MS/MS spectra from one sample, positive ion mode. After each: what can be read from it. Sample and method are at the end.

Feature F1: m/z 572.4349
57.070 (100) [C4H9+]
89.059 (46) [C4H9O2+]
55.054 (43) [C4H7+]
71.085 (35) [C5H11+]
392.139 (23)
71.060 (15)
364.147 (12)
221.103 (11) [C9H17O6+]
83.083 (10)
281.057 (10)
85.099 (10) [C6H13+]
73.063 (8) [C4H9O+]
552.393 (7)
58.073 (7)
447.373 (7)
365.139 (7)
91.061 (7)
69.069 (7) [C5H9+]
65.036 (7)
280.056 (7)
158.102 (7)
294.067 (7)
Annotation?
Best ion formula, uncertain: C28H62NO10+. (p = 0.58). Elutes at 2.3 min.
Chance of each structure for C28H58O10 [M+NH4]+: CCCCCCCCCCOCCOCCOCCOCCOCCOCCOCCOCCOCCO, p=37% | not listed, p=63%

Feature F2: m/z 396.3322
57.070 (100) [C4H9+]
89.058 (13) [C4H9O2+]
56.056 (10)
55.053 (8) [C4H7+]
133.087 (7)
85.099 (6) [C6H13+]
71.085 (5) [C5H11+]
242.029 (4)
Best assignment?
Best ion formula, uncertain: C20H46NO6+. (p = 0.68). Elutes at 2.3 min.
Chance of each structure for C20H42O6 [M+NH4]+: 2-[2-[2-[2-(2-decoxyethoxy)ethoxy]ethoxy]ethoxy]ethanol, CCCCCCCCCCOCCOCCOCCOCCOCCO, p=16% | CCCCC(CC)CCCOCCOCCOCCOCCOCCO, p=6% | CCCCCCC(C)CCOCCOCCOCCOCCOCCO, p=4% | not listed, p=74%

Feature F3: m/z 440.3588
57.069 (100) [C4H9+]
282.084 (16)
55.053 (14) [C4H7+]
85.101 (11) [C6H13+]
58.072 (8)
210.225 (5)
355.101 (5)
119.087 (5)
313.155 (4)
165.072 (4)
94.074 (3)
73.066 (3)
Identity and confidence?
Best ion formula, uncertain: C22H50NO7+. (p = 0.50). Elutes at 2.3 min.
Chance of each structure for C22H46O7 [M+NH4]+: CCCCCCOCCOCCOCCOCCOCCOCCOCCCC, p=13% | CCCCCCCCCCOCCOCCOCCOCCOCCOCCO, p=4% | not listed, p=83%

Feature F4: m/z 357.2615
55.054 (100) [C4H7+]
67.053 (53) [C5H7+]
145.086 (32) [C7H13O3+]
57.068 (27)
196.113 (26)
117.058 (26)
91.050 (25)
81.069 (24) [C6H9+]
69.067 (23)
79.051 (20)
169.084 (19)
285.146 (15)
78.046 (15)
171.106 (14)
55.017 (12) [C3H3O+]
177.092 (11) [C11H13O2+]
269.106 (3)
Identity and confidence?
Composition C20H37O5+; not identified further. This scan alone may not settle the call. (p = 0.90). Elutes at 2.4 min.

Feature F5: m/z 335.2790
91.053 (100) [C7H7+]
58.065 (51)
57.070 (47) [C4H9+]
65.037 (44) [C5H5+]
55.054 (24) [C4H7+]
193.085 (13)
92.058 (11)
94.029 (10)
67.052 (9)
63.019 (8)
171.102 (7) [C9H15O3+]
180.079 (5)
81.069 (5) [C6H9+]
307.809 (3)
84.080 (3)
What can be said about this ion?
Best ion formula, uncertain: C18H39O5+. This scan alone may not settle the call. (p = 0.79). Elutes at 2.4 min.

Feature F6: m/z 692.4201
174.124 (100)
128.032 (57) [C3H7NNaO3+]
227.096 (55) [C5H15N4O6+]
393.235 (38)
154.041 (32)
480.264 (30)
57.070 (30) [C4H9+]
105.067 (25)
138.047 (24)
211.069 (22)
154.083 (20)
363.214 (19)
241.040 (19)
226.115 (19)
394.231 (19)
103.051 (18)
289.196 (17)
454.193 (16)
145.088 (15)
82.029 (15) [C4H4NO+]
190.122 (14) [C12H16NO+]
454.222 (13) [C18H33N5NaO7+]
Annotation?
Likely formula C33H59N5O9 ([M+Na]+, ion C33H59N5NaO9+). This scan alone may not settle the call. (p = 0.85). Elutes at 2.4 min.
Chance of each structure for C33H59N5O9 [M+Na]+: Stephensiolide I, CCCCCCCCCCCC(=O)NC1C(=O)NC(CO)C(=O)NC(CO)C(=O)NC(C(C)C)C(=O)NC(C(C)CC)C(=O)OC1C, p=11% | not listed, p=89%

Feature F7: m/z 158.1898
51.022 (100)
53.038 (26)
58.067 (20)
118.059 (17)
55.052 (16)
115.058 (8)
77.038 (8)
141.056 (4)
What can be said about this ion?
Best ion formula, uncertain: C10H24N+. Elutes at 2.4 min.

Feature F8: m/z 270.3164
58.065 (100) [C3H8N+]
106.065 (25)
72.080 (13) [C4H10N+]
103.056 (8)
142.060 (7)
128.061 (7)
184.109 (6)
57.070 (6) [C4H9+]
157.945 (4)
Annotation?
Composition C18H40N+; not identified further. Likely class: Organonitrogen compounds. This scan alone may not settle the call. (p = 0.95). Elutes at 2.5 min.
Chance of each structure: Dimethyldioctylammonium, CCCCCCCC[N+](C)(C)CCCCCCCC as [M]+, p=8% | N,N-dimethylhexadecan-1-amine, CCCCCCCCCCCCCCCCN(C)C as [M+H]+, p=7% | not listed, p=85%

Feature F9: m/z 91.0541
62.013 (100)
63.022 (96) [C5H3+ loss of C2H4]
50.014 (74)
61.004 (67)
51.024 (22) [C4H3+ loss of C3H4]
Which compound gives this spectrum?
Best ion formula, uncertain: C7H7+. (p = 0.83). Elutes at 2.5 min.

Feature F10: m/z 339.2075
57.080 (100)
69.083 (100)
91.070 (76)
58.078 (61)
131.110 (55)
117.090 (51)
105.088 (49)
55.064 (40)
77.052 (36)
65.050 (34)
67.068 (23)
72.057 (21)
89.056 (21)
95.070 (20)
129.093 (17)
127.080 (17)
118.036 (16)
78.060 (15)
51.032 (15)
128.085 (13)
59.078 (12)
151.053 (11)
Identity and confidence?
Best ion formula, uncertain: C21H27N2O2+. This scan alone may not settle the call. Much of the strong signal is not assigned to this ion. Elutes at 2.5 min.

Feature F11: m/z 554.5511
57.070 (100) [C4H9+]
88.075 (46)
70.064 (41)
71.085 (28) [C5H11+]
55.053 (18) [C4H7+]
85.101 (15) [C6H13+]
58.074 (11)
69.071 (9) [C5H9+]
89.059 (7)
84.088 (5)
83.086 (5) [C6H11+]
248.136 (4)
56.049 (4)
102.089 (4)
72.087 (3)
95.086 (3)
73.062 (3)
What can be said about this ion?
Best ion formula, uncertain: C35H72NO3+. (p = 0.88). Elutes at 2.5 min.

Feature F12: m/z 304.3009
91.054 (100) [C7H7+]
58.065 (36) [C3H8N+]
65.038 (32) [C5H5+]
92.058 (8)
59.068 (4)
63.021 (3)
What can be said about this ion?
Likely Benzododecinium, CCCCCCCCCCCC[N+](C)(C)Cc1ccccc1 or a close isomer (C21H38N, [M]+). Likely class: Benzene and substituted derivatives. (p = 0.90). Elutes at 2.6 min.
Chance of each structure for C21H38N [M]+: Benzododecinium, CCCCCCCCCCCC[N+](C)(C)Cc1ccccc1, p=90% | not listed, p=10%

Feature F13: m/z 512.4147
57.070 (100) [C4H9+]
89.058 (71) [C4H9O2+]
71.085 (25) [C5H11+]
95.085 (17) [C7H11+]
69.068 (15)
172.089 (13)
73.063 (13) [C4H9O+]
85.100 (12) [C6H13+]
221.103 (12) [C9H17O6+]
228.072 (12)
55.054 (9) [C4H7+]
58.072 (9)
59.052 (8)
147.116 (8) [C11H15+]
132.046 (8)
320.094 (8)
79.056 (7)
144.080 (7)
121.008 (7)
261.100 (6)
298.108 (6)
175.082 (6)
Which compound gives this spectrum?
Best ion formula, uncertain: C26H58NO8+. (p = 0.58). Elutes at 2.6 min.
Chance of each structure for C26H54O8 [M+NH4]+: Dodecylheptaglycol, CCCCCCCCCCCCOCCOCCOCCOCCOCCOCCOCCO, p=48% | not listed, p=52%

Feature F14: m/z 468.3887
57.069 (100) [C4H9+]
58.073 (35)
55.055 (30) [C4H7+]
89.058 (25)
88.076 (23)
170.091 (20)
221.103 (16) [C9H17O6+]
121.096 (12)
327.148 (11)
93.052 (11)
305.113 (11)
56.050 (10)
369.161 (10)
195.096 (10)
71.087 (10) [C5H11+]
198.127 (9)
297.141 (9)
313.128 (9)
251.052 (8)
438.185 (8)
69.036 (5)
249.067 (5)
What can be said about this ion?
Composition C24H54NO7+; not identified further. Likely class: Organooxygen compounds. This scan alone may not settle the call. (p = 0.91). Elutes at 2.6 min.

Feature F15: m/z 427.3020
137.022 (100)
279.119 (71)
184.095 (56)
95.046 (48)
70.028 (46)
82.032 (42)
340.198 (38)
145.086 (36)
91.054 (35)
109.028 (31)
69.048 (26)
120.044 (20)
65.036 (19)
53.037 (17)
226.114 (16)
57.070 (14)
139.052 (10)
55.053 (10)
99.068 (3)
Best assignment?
Small ions: 70.028 C3H4NO+, 57.070 C4H9+, 55.053 C4H7+. Elutes at 2.6 min.

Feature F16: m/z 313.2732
57.070 (100) [C4H9+]
55.053 (74) [C4H7+]
57.033 (53) [C3H5O+]
67.052 (36)
79.051 (30)
69.068 (28)
89.036 (21)
53.039 (20) [C4H5+]
149.026 (20)
95.083 (17)
51.937 (12)
248.734 (5)
Annotation?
Composition C19H37O3+; not identified further. This scan alone may not settle the call. (p = 0.95). Elutes at 2.7 min.

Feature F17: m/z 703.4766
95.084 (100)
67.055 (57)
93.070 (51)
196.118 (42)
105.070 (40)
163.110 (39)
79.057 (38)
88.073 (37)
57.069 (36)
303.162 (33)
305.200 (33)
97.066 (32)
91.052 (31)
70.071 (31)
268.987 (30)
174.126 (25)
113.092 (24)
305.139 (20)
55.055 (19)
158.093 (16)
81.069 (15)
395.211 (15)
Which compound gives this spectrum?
Small ions: 105.070 C8H9+, 97.066 C6H9O+, 93.070 C7H9+, 67.055 C5H7+, 57.069 C4H9+, 55.055 C4H7+. Elutes at 2.9 min.

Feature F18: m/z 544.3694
198.126 (100) [C14H16N+]
514.317 (53) [C36H40N3+ loss of C2H6]
199.130 (41)
341.200 (38) [C24H25N2+]
355.214 (38) [C25H27N2+]
371.247 (36) [C26H31N2+]
158.095 (33) [C11H12N+]
356.222 (32)
484.271 (27)
498.284 (26)
499.295 (26)
184.110 (26) [C13H14N+]
182.093 (21)
512.301 (21)
357.226 (20)
528.331 (16) [C37H42N3+ loss of CH4]
159.099 (16)
458.255 (15) [C32H32N3+ loss of C6H14]
171.103 (14)
372.249 (13)
315.181 (13)
515.323 (13)
Which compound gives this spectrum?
Best ion formula, uncertain: C38H46N3+. (p = 0.68). Elutes at 2.9 min.
Chance of each structure for C38H45N3 [M+H]+: CC1=CC(C)(C)Nc2ccc(Cc3cc(Cc4ccc5c(c4)C(C)=CC(C)(C)N5)c4c(c3)C(C)=CC(C)(C)N4)cc21, p=11% | CC1=CC(C)(C)Nc2ccc(C(C)(c3ccc4c(c3)C(C)=CC(C)(C)N4)c3ccc4c(c3)C(C)=CC(C)(C)N4)cc21 (in silico), p=10% | not listed, p=79%

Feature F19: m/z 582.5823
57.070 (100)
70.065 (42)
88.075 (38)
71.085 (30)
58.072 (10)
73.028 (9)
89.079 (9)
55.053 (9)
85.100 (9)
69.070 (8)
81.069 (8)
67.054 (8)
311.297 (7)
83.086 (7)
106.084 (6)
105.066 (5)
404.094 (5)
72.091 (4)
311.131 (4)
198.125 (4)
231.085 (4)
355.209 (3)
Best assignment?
Formula candidates: C37H76NO3+, score 0.60. If right, neutral C37H75NO3, [M+H]+. If C37H76NO3+: main product ions: 311.297 C20H39O2+, 88.075 C4H10NO+, 85.100 C6H13+, 83.086 C6H11+, 81.069 C6H9+, 73.028 C3H5O2+, 71.085 C5H11+, 70.065 C4H8N+, 69.070 C5H9+, 67.054 C5H7+, 57.070 C4H9+, 55.053 C4H7+. Elutes at 3.0 min.

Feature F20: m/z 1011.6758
699.442 (100)
349.194 (97)
700.443 (84)
685.465 (76)
335.217 (73)
1011.671 (47) [C57H96NaO13+ (precursor)]
81.069 (41)
93.069 (40)
686.461 (36)
350.205 (24)
55.054 (22) [C4H7+]
701.447 (21)
57.033 (19) [C3H5O+]
69.068 (19)
85.100 (18) [C6H13+]
91.054 (18) [C7H7+]
95.085 (18) [C7H11+]
331.188 (14)
336.227 (14)
67.054 (14) [C5H7+]
353.228 (13)
703.478 (13)
Which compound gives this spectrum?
Best ion formula, uncertain: C57H96NaO13+. Elutes at 3.1 min.

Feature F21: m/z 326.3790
58.066 (100) [C3H8N+]
57.070 (56) [C4H9+]
55.054 (19) [C4H7+]
59.070 (8)
56.056 (8)
Which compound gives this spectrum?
Likely formula C22H48N ([M]+, ion C22H48N+). Likely class: Organonitrogen compounds. (p = 0.85). Elutes at 3.1 min.
Chance of each structure for C22H48N [M]+: Didecyl-dimethylammonium, CCCCCCCCCC[N+](C)(C)CCCCCCCCCC, p=30% | not listed, p=70%

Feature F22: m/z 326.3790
58.065 (100) [C3H8N+]
57.070 (27) [C4H9+]
55.054 (16) [C4H7+]
58.815 (3)
Annotation?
Likely formula C22H48N ([M]+, ion C22H48N+). Likely class: Organonitrogen compounds. This scan alone may not settle the call. (p = 0.79). Elutes at 3.1 min.
Chance of each structure for C22H48N [M]+: Didecyl-dimethylammonium, CCCCCCCCCC[N+](C)(C)CCCCCCCCCC, p=21% | not listed, p=79%

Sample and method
Organism: Antarctic bacteria
Mass spectrometer: Agilent QTOF
Study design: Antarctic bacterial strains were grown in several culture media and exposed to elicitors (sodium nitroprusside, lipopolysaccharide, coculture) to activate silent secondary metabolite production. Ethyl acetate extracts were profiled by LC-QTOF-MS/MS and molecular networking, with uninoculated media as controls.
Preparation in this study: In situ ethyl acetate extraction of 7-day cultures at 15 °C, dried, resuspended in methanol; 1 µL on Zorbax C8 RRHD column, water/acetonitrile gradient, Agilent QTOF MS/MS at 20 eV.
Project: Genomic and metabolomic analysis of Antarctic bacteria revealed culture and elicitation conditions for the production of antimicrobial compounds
